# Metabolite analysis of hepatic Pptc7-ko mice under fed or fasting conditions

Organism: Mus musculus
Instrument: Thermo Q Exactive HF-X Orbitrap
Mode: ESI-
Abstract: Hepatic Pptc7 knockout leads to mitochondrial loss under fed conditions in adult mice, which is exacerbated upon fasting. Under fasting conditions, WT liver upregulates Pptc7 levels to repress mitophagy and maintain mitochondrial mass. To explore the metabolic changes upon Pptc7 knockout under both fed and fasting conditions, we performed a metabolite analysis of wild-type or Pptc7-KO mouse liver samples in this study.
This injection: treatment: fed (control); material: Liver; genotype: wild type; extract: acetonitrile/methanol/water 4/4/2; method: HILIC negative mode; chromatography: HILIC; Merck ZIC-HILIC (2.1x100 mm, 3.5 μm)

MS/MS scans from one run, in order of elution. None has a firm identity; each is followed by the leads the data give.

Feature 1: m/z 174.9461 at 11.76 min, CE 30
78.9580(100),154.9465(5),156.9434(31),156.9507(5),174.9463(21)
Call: Reads as inorganic or metal-containing ion.

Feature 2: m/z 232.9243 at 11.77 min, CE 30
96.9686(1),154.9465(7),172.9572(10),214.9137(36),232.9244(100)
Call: Reads as inorganic or metal-containing ion.

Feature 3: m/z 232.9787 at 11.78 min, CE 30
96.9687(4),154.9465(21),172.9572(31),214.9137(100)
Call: Reads as inorganic or metal-containing ion. The spectrum may be mixed.

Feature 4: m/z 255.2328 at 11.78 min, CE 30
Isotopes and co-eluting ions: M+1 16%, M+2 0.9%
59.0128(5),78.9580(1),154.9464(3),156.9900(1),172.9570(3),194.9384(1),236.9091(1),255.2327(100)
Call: Likely formula C16H32O2 ([M-H]-, ion C16H31O2-).

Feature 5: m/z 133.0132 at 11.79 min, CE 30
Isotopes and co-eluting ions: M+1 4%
71.0127(34) C3H3O2- (CH2O3 lost),72.9920(8) C2HO3- (C2H4O2 lost),89.0233(9) C3H5O3- (CO2 lost),95.0233(2),95.9591(3),97.0030(3),115.0026(100) C4H3O4- (H2O lost),133.0132(51) precursor
Call: Likely Malic acid, O=C(O)CC(O)C(=O)O or a close isomer (C4H6O5, [M-H]-).
Candidates for C4H6O5 [M-H]-, with the chance of each: Malic acid, O=C(O)CC(O)C(=O)O (0.36) | 2,3-dihydroxy-4-oxobutanoic acid, O=CC(O)C(O)C(=O)O (0.09) | 2,4,4-trihydroxybut-3-enoic acid, O=C(O)C(O)C=C(O)O (0.08) | 3,4,4-trihydroxybut-2-enoic acid, O=C(O)C=C(O)C(O)O (0.04) | something else (0.43)

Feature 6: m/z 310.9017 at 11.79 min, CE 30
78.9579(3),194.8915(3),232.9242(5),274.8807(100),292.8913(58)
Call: Tentative formulas, best first: C5H5Cl2O9S-, score 0.09.

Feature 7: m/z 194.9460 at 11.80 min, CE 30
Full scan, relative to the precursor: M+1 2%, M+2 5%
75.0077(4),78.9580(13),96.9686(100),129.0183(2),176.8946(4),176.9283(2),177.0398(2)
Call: Reads as inorganic or metal-containing ion.

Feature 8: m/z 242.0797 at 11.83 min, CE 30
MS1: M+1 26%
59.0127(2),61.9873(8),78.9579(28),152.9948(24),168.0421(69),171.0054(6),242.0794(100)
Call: No annotation.

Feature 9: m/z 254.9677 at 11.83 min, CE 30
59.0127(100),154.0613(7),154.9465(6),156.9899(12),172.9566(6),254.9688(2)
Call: Reads as salt cluster ion (C6H9O6K2-). The spectrum may be mixed.

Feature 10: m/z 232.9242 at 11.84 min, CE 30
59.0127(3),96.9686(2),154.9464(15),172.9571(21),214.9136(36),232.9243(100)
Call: Reads as inorganic or metal-containing ion. This scan alone may not settle the call.

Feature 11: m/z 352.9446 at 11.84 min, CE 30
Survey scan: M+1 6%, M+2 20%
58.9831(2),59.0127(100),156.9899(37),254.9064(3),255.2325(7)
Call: Reads as salt cluster ion (C6H12O10PK2-).

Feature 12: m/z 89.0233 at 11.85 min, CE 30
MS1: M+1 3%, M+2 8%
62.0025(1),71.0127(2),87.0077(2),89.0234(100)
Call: Likely formula C3H6O3 ([M-H]-, ion C3H5O3-).

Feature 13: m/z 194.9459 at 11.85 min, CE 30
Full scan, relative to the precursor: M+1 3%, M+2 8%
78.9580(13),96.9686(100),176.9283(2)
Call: Reads as inorganic or metal-containing ion. This scan alone may not settle the call.

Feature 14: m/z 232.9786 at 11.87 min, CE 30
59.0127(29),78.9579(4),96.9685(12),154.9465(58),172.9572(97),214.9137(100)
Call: Reads as inorganic or metal-containing ion.

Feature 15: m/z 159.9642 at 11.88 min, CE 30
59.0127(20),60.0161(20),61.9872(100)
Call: Reads as salt cluster ion (C2H3NO5K-).

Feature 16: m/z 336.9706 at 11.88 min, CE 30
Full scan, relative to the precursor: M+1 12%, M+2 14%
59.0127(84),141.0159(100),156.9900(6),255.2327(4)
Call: Reads as salt cluster ion (C8H12O8NaK2-).

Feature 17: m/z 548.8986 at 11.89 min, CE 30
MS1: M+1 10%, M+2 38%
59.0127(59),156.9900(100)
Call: Reads as salt cluster ion (C6H8O14F6P2Na3-).

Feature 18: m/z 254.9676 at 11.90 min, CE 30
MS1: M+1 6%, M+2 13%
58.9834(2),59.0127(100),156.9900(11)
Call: Reads as salt cluster ion (C6H9O6K2-).

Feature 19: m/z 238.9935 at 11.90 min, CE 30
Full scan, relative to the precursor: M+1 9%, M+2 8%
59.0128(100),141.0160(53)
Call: Reads as salt cluster ion (C4H9O8PNa-).
